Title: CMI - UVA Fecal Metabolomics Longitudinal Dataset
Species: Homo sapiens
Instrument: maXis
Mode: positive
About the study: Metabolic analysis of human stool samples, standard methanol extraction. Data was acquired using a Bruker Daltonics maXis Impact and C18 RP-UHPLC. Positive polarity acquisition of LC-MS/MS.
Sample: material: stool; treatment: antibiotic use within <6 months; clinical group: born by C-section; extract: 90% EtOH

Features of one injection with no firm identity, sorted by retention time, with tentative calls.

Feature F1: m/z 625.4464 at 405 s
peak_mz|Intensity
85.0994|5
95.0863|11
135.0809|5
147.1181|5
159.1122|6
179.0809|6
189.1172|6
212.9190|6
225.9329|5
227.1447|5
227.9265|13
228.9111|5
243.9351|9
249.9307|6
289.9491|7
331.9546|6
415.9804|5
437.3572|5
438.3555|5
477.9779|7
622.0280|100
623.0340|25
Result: Best ion formula, uncertain: C39H61O6+. A better scan would help confirm this. Some main peaks are unassigned, so the spectrum may be mixed.

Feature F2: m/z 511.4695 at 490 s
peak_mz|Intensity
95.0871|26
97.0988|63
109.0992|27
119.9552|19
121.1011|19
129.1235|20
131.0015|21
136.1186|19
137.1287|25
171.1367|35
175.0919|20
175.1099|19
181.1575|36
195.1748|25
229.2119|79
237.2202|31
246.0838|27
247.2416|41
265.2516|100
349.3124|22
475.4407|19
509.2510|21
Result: Best ion formula, uncertain: C32H63O4+. A better scan would help confirm this. Some main peaks are unassigned, so the spectrum may be mixed.

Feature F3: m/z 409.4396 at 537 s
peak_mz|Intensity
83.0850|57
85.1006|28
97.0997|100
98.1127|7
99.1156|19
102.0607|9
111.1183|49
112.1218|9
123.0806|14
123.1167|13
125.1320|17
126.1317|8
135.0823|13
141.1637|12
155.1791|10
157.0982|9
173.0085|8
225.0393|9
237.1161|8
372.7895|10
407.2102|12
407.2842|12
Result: Fragments with one fitting formula: 173.0085 C6H5O6+, 155.1791 C11H23+, 141.1637 C10H21+, 125.1320 C9H17+, 123.1167 C9H15+, 123.0806 C8H11O+, 99.1156 C7H15+, 85.1006 C6H13+, 83.0850 C6H11+. No formula scored well. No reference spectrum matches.

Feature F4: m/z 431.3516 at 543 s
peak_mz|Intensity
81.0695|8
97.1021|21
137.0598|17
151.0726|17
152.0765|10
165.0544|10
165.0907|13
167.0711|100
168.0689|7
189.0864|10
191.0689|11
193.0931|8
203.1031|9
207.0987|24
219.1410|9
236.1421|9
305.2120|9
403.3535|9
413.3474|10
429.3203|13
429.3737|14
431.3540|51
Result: Fragments with one fitting formula: 81.0695 C6H9+. No formula scored well. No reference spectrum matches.

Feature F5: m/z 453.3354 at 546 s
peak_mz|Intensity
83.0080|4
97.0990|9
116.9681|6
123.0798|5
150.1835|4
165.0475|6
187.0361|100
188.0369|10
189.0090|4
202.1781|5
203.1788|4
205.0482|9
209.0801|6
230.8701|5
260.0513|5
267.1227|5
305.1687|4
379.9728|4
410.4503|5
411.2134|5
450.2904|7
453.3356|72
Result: Best ion formula, uncertain: C28H46NaO3+. This ion alone may not settle the call.
Assigned peaks: 453.3356 C28H46NaO3+ (precursor); 187.0361 C9H8NaO3+; 123.0798 C8H11O+

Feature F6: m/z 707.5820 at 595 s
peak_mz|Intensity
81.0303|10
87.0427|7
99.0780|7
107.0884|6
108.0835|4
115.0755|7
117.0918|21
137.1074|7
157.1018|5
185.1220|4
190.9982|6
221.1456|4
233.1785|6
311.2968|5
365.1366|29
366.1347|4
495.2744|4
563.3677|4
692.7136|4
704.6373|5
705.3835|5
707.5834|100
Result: Fragments with one fitting formula: 137.1074 C8H13N2+, 115.0755 C6H11O2+, 87.0427 C4H7O2+. No formula scored well. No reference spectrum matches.
